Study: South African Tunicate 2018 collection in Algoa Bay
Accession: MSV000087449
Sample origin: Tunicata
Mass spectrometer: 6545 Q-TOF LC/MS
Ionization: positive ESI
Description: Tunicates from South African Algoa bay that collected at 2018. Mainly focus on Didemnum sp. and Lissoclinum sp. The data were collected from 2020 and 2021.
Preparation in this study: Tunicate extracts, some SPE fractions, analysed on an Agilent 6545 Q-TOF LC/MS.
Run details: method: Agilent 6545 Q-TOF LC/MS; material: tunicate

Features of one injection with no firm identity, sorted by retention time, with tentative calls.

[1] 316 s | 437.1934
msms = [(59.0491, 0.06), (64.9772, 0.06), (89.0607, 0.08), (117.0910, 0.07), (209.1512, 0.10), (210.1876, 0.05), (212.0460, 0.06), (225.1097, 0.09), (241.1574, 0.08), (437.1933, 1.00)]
Best ion formula, uncertain: C24H30NaO6+. This scan alone may not settle the call.

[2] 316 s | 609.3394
msms = [(59.0493, 0.10, "C3H7O+"), (71.0867, 0.11), (89.0596, 0.53), (91.0656, 0.10), (97.1013, 0.11, "C7H13+"), (99.1142, 0.12), (102.0656, 0.12), (117.0877, 0.10), (204.9524, 0.07), (609.3389, 1.00, "C34H50NaO8+ (precursor)")]
Best ion formula, uncertain: C34H50NaO8+.

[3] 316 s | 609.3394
msms = [(55.0538, 0.22, "C4H7+"), (58.0738, 0.79), (60.0432, 0.24), (87.0438, 0.41, "C4H7O2+"), (89.0592, 1.00), (124.1199, 0.34), (270.2783, 0.62), (291.1221, 0.63, "C16H19O5+"), (333.1821, 0.20, "C21H26NaO2+"), (431.1133, 0.24)]
Best ion formula, uncertain: C34H50NaO8+. This scan alone may not settle the call.

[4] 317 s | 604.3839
msms = [(71.0850, 0.09, "C5H11+"), (87.0443, 0.53, "C4H7O2+"), (89.0595, 0.14), (121.0647, 0.22, "C8H9O+"), (163.0755, 0.26, "C10H11O2+"), (177.1263, 1.00, "C12H17O+ (piece *Cc1cc(C)c(O)c(C(C)(C)C)c1)"), (178.1306, 0.20), (207.1020, 0.36, "C12H15O3+"), (208.1052, 0.19), (219.1373, 0.20, "C14H19O2+ (piece *C(=O)CCc1cc(C)c(O)c(C(C)(C)C)c1)")]
[M+NH4]+ of C34H50O8, probably Cc1cc(CCC(=O)OCCOCCOCCOC(=O)CCc2cc(C)c(O)c(C(C)(C)C)c2)cc(C(C)(C)C)c1O.
Possible structures for C34H50O8 [M+NH4]+ (probability): 0.82 Cc1cc(CCC(=O)OCCOCCOCCOC(=O)CCc2cc(C)c(O)c(C(C)(C)C)c2)cc(C(C)(C)C)c1O; 0.18 other

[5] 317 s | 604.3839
msms = [(81.0337, 0.06, "C5H5O+"), (87.0443, 0.32, "C4H7O2+"), (89.0594, 0.07), (121.0639, 0.33, "C8H9O+"), (161.0585, 0.07, "C10H9O2+"), (161.0947, 0.11), (163.0749, 0.37, "C10H11O2+"), (177.1273, 1.00, "C12H17O+ (piece *Cc1cc(C)c(O)c(C(C)(C)C)c1)"), (178.1293, 0.26), (219.1357, 0.12)]
[M+NH4]+ of C34H50O8, probably Cc1cc(CCC(=O)OCCOCCOCCOC(=O)CCc2cc(C)c(O)c(C(C)(C)C)c2)cc(C(C)(C)C)c1O.
Possible structures for C34H50O8 [M+NH4]+ (probability): 0.71 Cc1cc(CCC(=O)OCCOCCOCCOC(=O)CCc2cc(C)c(O)c(C(C)(C)C)c2)cc(C(C)(C)C)c1O; 0.03 Cc1cc(CCC(=O)OCCOCCOCCOC(=O)CCc2cc(C)c(O)c(C(C)(C)C)c2)cc(CC(C)C)c1O; 0.26 other

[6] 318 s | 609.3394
msms = [(57.0690, 0.46, "C4H9+"), (59.0489, 0.27, "C3H7O+"), (89.0592, 1.00), (101.0602, 0.19, "C5H9O2+"), (106.0565, 0.20), (112.9994, 0.17), (152.9047, 0.31), (303.1904, 0.28), (531.2404, 0.13), (609.3336, 0.35, "C34H50NaO8+ (precursor)")]
Best ion formula, uncertain: C34H50NaO8+. This scan alone may not settle the call.

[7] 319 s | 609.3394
msms = [(59.0729, 0.03), (73.0289, 0.02, "C3H5O2+"), (87.0449, 0.01, "C4H7O2+"), (89.0591, 0.04), (114.0914, 0.02), (117.0908, 0.02, "C6H13O2+"), (133.0858, 0.02), (162.9444, 0.03), (322.1932, 0.02, "C22H26O2+•"), (609.3391, 1.00, "C34H50NaO8+ (precursor)")]
Best ion formula, uncertain: C34H50NaO8+. This scan alone may not settle the call.

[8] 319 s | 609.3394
msms = [(55.0547, 0.75, "C4H7+"), (71.0869, 0.57), (83.0852, 0.76, "C6H11+"), (87.0436, 0.68, "C4H7O2+"), (87.1020, 1.00), (89.0589, 0.58), (250.0467, 0.39, "C12H10O6+•"), (297.1087, 0.15, "C16H18NaO4+"), (317.1859, 0.44), (609.3378, 0.27, "C34H50NaO8+ (precursor)")]
Best ion formula, uncertain: C34H50NaO8+.

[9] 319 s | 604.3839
msms = [(87.0425, 0.07), (89.0595, 0.07), (177.1281, 0.33, "C12H17O+ (piece *Cc1cc(C)c(O)c(C(C)(C)C)c1)"), (207.1021, 0.86, "C12H15O3+"), (208.1046, 0.14), (219.1374, 0.07, "C14H19O2+ (piece *C(=O)CCc1cc(C)c(O)c(C(C)(C)C)c1)"), (263.1641, 1.00, "C16H23O3+ (piece *CCOC(=O)CCc1cc(C)c(O)c(C(C)(C)C)c1)"), (264.1682, 0.29), (475.2315, 0.13, "C26H35O8+"), (604.3870, 0.09, "C34H54NO8+ (precursor)")]
[M+NH4]+ of C34H50O8, probably Cc1cc(CCC(=O)OCCOCCOCCOC(=O)CCc2cc(C)c(O)c(C(C)(C)C)c2)cc(C(C)(C)C)c1O.
Possible structures for C34H50O8 [M+NH4]+ (probability): 0.73 Cc1cc(CCC(=O)OCCOCCOCCOC(=O)CCc2cc(C)c(O)c(C(C)(C)C)c2)cc(C(C)(C)C)c1O; 0.05 Cc1cc(O)c(C(C)(C)C)cc1CCC(=O)OCCOCCOCCOC(=O)CCc1cc(C(C)(C)C)c(O)cc1C; 0.22 other

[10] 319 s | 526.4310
msms = [(57.0691, 0.39, "C4H9+"), (71.0849, 0.23, "C5H11+"), (73.0646, 0.21, "C4H9O+"), (87.0438, 0.14, "C4H7O2+"), (89.0600, 1.00), (93.0698, 0.19, "C7H9+"), (99.0455, 0.09), (113.1091, 0.08), (204.0802, 0.08), (212.0825, 0.07)]
Best ion formula, uncertain: C27H60NO8+. This scan alone may not settle the call.
Possible structures for C27H56O8 [M+NH4]+ (probability): 0.24 CCCCCCCCCCCCCOCCOCCOCCOCCOCCOCCOCCO; 0.03 CCCCCCCOCCOCCOCCOCCOCCOCCOCCOCCCCCC; 0.73 other

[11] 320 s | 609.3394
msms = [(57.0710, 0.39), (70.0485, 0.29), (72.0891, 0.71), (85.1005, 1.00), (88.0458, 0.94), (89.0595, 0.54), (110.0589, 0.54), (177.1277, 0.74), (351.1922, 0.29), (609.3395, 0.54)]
Best ion formula, uncertain: C34H50NaO8+. This scan alone may not settle the call.

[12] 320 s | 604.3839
msms = [(87.0442, 0.38, "C4H7O2+"), (89.0595, 0.04), (121.0649, 0.13, "C8H9O+"), (163.0758, 0.14, "C10H11O2+"), (177.1275, 1.00, "C12H17O+"), (178.1308, 0.13), (207.1024, 0.09), (208.1034, 0.07), (219.1355, 0.12), (263.1658, 0.04)]
Tentatively Cc1cc(CCC(=O)OCCOCCOCCOC(=O)CCc2cc(C)c(O)c(C(C)(C)C)c2)cc(C(C)(C)C)c1O (C34H50O8, [M+NH4]+).
Possible structures for C34H50O8 [M+NH4]+ (probability): 0.69 Cc1cc(CCC(=O)OCCOCCOCCOC(=O)CCc2cc(C)c(O)c(C(C)(C)C)c2)cc(C(C)(C)C)c1O; 0.03 Cc1cc(CCC(=O)OCCOCCOCCOC(=O)CCc2cc(C)c(O)c(C(C)(C)C)c2)cc(CC(C)C)c1O; 0.28 other

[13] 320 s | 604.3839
msms = [(79.0536, 0.06, "C6H7+"), (87.0441, 0.24, "C4H7O2+"), (89.0601, 0.06), (121.0648, 0.25, "C8H9O+"), (122.0683, 0.07), (161.0963, 0.20, "C11H13O+"), (163.0760, 0.32, "C10H11O2+"), (177.1278, 1.00, "C12H17O+ (piece *Cc1cc(C)c(O)c(C(C)(C)C)c1)"), (178.1305, 0.09), (219.1350, 0.07)]
[M+NH4]+ of C34H50O8, probably Cc1cc(CCC(=O)OCCOCCOCCOC(=O)CCc2cc(C)c(O)c(C(C)(C)C)c2)cc(C(C)(C)C)c1O.
Possible structures for C34H50O8 [M+NH4]+ (probability): 0.71 Cc1cc(CCC(=O)OCCOCCOCCOC(=O)CCc2cc(C)c(O)c(C(C)(C)C)c2)cc(C(C)(C)C)c1O; 0.03 Cc1cc(CCC(=O)OCCOCCOCCOC(=O)CCc2cc(C)c(O)c(C(C)(C)C)c2)cc(CC(C)C)c1O; 0.26 other

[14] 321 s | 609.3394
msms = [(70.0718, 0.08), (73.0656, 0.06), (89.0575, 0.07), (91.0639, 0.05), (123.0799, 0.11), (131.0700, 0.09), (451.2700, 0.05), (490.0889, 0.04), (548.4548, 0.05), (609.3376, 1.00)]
Best ion formula, uncertain: C34H50NaO8+. This scan alone may not settle the call.

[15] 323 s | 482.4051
msms = [(57.0349, 0.10), (60.0521, 0.06), (71.0858, 0.07, "C5H11+"), (86.0961, 0.10), (89.0594, 1.00), (133.0860, 0.10), (145.0251, 0.04), (270.2799, 0.06), (271.2811, 0.04), (381.1052, 0.04)]
C25H56NO7+; most likely C25H52O7 as [M+NH4]+. No structure assigned. This scan alone may not settle the call.
Possible structures for C25H52O7 [M+NH4]+ (probability): 0.34 CCCCCCCCCCCCCOCCOCCOCCOCCOCCOCCO; 0.66 other

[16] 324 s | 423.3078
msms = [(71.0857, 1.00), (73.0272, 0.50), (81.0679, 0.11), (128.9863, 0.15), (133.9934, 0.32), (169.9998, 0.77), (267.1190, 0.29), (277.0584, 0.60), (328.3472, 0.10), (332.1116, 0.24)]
Best ion formula, uncertain: C23H44NaO5+.

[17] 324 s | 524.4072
msms = [(60.0814, 0.07, "C3H10N+"), (71.0749, 0.06), (86.0965, 0.32, "C5H12N+"), (89.0594, 0.14), (104.1063, 1.00, "C5H14NO+"), (105.1105, 0.16), (125.0012, 0.07), (166.0597, 0.08), (184.0730, 0.23, "C5H15NO4P+"), (234.0294, 0.06)]
C27H59NO6P+; most likely C27H58NO6P as [M+H]+. No structure assigned.

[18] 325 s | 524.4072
msms = [(60.0814, 0.98, "C3H10N+"), (71.0497, 0.18, "C4H7O+"), (71.0736, 0.12), (86.0965, 1.00, "C5H12N+"), (95.0854, 0.17, "C7H11+"), (98.9836, 0.19, "H4O4P+"), (104.1067, 1.00, "C5H14NO+"), (125.0001, 0.61, "C2H6O4P+"), (166.0631, 0.16, "C5H13NO3P+"), (373.0254, 0.14)]
C27H59NO6P+; most likely C27H58NO6P as [M+H]+. No structure assigned.
Possible structures for C27H58NO6P [M+H]+ (probability): 0.27 Edelfosine, CCCCCCCCCCCCCCCCCCOCC(COP(=O)([O-])OCC[N+](C)(C)C)OC; 0.73 other

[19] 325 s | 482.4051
msms = [(80.0541, 0.15), (89.0597, 1.00), (133.0859, 0.75), (177.1098, 0.13), (240.2300, 0.12), (254.2106, 0.12, "C15H28NO2+"), (255.2032, 0.13), (283.1756, 0.42, "C12H27O7+"), (284.1769, 0.14), (441.8019, 0.11)]
C25H56NO7+; most likely C25H52O7 as [M+NH4]+. No structure assigned. This scan alone may not settle the call.
Possible structures for C25H52O7 [M+NH4]+ (probability): 0.22 CCCCCCCCCCCCCOCCOCCOCCOCCOCCOCCO; 0.06 CCCCCCCCCCCC(C)OCCOCCOCCOCCOCCOCCO (in silico); 0.72 other

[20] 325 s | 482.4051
msms = [(73.0305, 0.22), (73.0642, 0.13, "C4H9O+"), (85.0280, 0.18, "C4H5O2+"), (89.0598, 1.00), (104.0351, 0.20), (133.1002, 0.15, "C10H13+"), (183.0058, 0.22), (270.2776, 0.14), (383.2198, 0.19), (465.0388, 0.14)]
The ion is C25H56NO7+. This scan alone may not settle the call.

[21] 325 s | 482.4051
msms = [(57.0709, 0.98), (85.1003, 1.00, "C6H13+"), (89.0593, 0.66), (101.0708, 0.24), (103.0506, 0.29), (104.0604, 0.49), (117.0701, 0.90, "C9H9+"), (119.0857, 0.53, "C9H11+"), (123.0801, 0.40, "C8H11O+"), (170.9673, 0.26)]
C25H56NO7+; most likely C25H52O7 as [M+NH4]+. No structure assigned. Likely class: Organooxygen compounds. This scan alone may not settle the call.
Possible structures for C25H52O7 [M+NH4]+ (probability): 0.34 CCCCCCCCCCCCCOCCOCCOCCOCCOCCOCCO; 0.66 other

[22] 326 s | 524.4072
msms = [(57.0703, 0.05, "C4H9+"), (60.0795, 0.04), (86.0976, 0.04), (104.1063, 1.00, "C5H14NO+"), (105.1106, 0.20), (327.1978, 0.08), (345.0522, 0.05), (374.1061, 0.03), (391.0274, 0.03), (524.4067, 0.42, "C27H59NO6P+ (precursor)")]
C27H59NO6P+; most likely C27H58NO6P as [M+H]+. No structure assigned. This scan alone may not settle the call.

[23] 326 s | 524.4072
msms = [(57.0698, 0.07, "C4H9+"), (58.0733, 0.08), (60.0810, 0.70, "C3H10N+"), (86.0966, 1.00, "C5H12N+"), (98.9848, 0.43, "H4O4P+"), (104.1061, 0.32, "C5H14NO+"), (105.1078, 0.14), (125.0000, 0.40, "C2H6O4P+"), (184.0754, 0.08), (226.1550, 0.12)]
C27H59NO6P+; most likely C27H58NO6P as [M+H]+. No structure assigned.
Possible structures for C27H58NO6P [M+H]+ (probability): 0.27 Edelfosine, CCCCCCCCCCCCCCCCCCOCC(COP(=O)([O-])OCC[N+](C)(C)C)OC; 0.73 other

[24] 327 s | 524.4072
msms = [(59.0498, 0.14, "C3H7O+"), (60.0803, 0.37, "C3H10N+"), (71.0841, 0.12), (86.0965, 0.20, "C5H12N+"), (104.1069, 1.00, "C5H14NO+"), (105.1098, 0.11), (124.9992, 0.09, "C2H6O4P+"), (137.0447, 0.08), (184.0721, 0.27, "C5H15NO4P+"), (185.0728, 0.06)]
C27H59NO6P+; most likely C27H58NO6P as [M+H]+. No structure assigned.

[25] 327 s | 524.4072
msms = [(60.0807, 0.18, "C3H10N+"), (71.0738, 0.10), (82.9812, 0.11), (85.1033, 0.10), (86.0965, 1.00, "C5H12N+"), (96.0896, 0.14), (104.1080, 0.30), (124.9995, 0.52, "C2H6O4P+"), (184.0736, 0.17, "C5H15NO4P+"), (280.0547, 0.07)]
C27H59NO6P+; most likely C27H58NO6P as [M+H]+. No structure assigned. This scan alone may not settle the call.

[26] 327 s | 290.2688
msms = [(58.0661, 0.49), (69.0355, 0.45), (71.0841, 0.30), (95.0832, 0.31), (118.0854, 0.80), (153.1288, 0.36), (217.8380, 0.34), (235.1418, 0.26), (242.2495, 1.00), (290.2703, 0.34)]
The ion is C16H36NO3+. This scan alone may not settle the call.

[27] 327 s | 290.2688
msms = [(55.0546, 0.20, "C4H7+"), (59.0491, 0.36, "C3H7O+"), (60.0453, 0.40, "C2H6NO+"), (79.0529, 0.38), (82.0722, 0.20), (88.0757, 1.00, "C4H10NO+"), (91.0539, 0.07, "C7H7+"), (118.0852, 0.09, "C5H12NO2+"), (121.0902, 0.29), (132.9026, 0.06)]
C16H36NO3+; most likely C16H35NO3 as [M+H]+. No structure assigned.
Possible structures (probability): 0.12 methyl 15-hydroxypentadecanoate, COC(=O)CCCCCCCCCCCCCCO as [M+NH4]+; 0.04 3-[2-hydroxydodecyl(methyl)amino]propane-1,2-diol, CCCCCCCCCCC(O)CN(C)CC(O)CO as [M+H]+; 0.84 other

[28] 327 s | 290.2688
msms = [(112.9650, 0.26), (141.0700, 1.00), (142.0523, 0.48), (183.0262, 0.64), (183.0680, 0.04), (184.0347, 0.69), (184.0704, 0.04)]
Best ion formula, uncertain: C16H36NO3+. Much of the strong signal is not assigned to this ion.

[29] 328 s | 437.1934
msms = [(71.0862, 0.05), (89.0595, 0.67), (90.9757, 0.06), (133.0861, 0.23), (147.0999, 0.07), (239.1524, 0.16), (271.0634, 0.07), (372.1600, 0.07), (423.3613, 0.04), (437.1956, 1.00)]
Small ions: 133.0861 C6H13O3+, 89.0595 C4H9O2+. Formula: undetermined. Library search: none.

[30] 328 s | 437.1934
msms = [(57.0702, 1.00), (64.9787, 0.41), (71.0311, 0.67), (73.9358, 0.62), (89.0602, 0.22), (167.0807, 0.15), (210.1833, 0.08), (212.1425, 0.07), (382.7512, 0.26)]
Best ion formula, uncertain: C24H30NaO6+. This scan alone may not settle the call. Much of the strong signal is not assigned to this ion.

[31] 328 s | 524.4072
msms = [(57.0701, 0.16, "C4H9+"), (60.0810, 0.40, "C3H10N+"), (61.0851, 0.15), (71.0721, 0.15), (71.0859, 0.25, "C5H11+"), (86.0968, 0.33, "C5H12N+"), (104.1064, 1.00, "C5H14NO+"), (105.1096, 0.28), (166.0628, 0.16, "C5H13NO3P+"), (184.0723, 0.50, "C5H15NO4P+")]
C27H59NO6P+; most likely C27H58NO6P as [M+H]+. No structure assigned. This scan alone may not settle the call.

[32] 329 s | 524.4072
msms = [(56.0494, 0.32, "C3H6N+"), (60.0816, 0.78, "C3H10N+"), (86.0956, 1.00, "C5H12N+"), (104.1058, 0.90), (124.9995, 0.44, "C2H6O4P+"), (134.8928, 0.16), (166.0633, 0.51, "C5H13NO3P+"), (168.0688, 0.11), (173.9292, 0.12), (206.9436, 0.18)]
The ion is C27H59NO6P+. This scan alone may not settle the call.

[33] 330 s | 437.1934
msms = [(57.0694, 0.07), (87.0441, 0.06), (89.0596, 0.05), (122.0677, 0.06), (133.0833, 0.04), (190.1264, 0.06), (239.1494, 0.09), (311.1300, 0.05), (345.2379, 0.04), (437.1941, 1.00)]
Best ion formula, uncertain: C24H30NaO6+. This scan alone may not settle the call.

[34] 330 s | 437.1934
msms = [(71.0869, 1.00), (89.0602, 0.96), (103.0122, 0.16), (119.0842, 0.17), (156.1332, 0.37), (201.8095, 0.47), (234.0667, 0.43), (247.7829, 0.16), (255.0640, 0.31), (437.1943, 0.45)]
Best ion formula, uncertain: C24H30NaO6+. This scan alone may not settle the call.
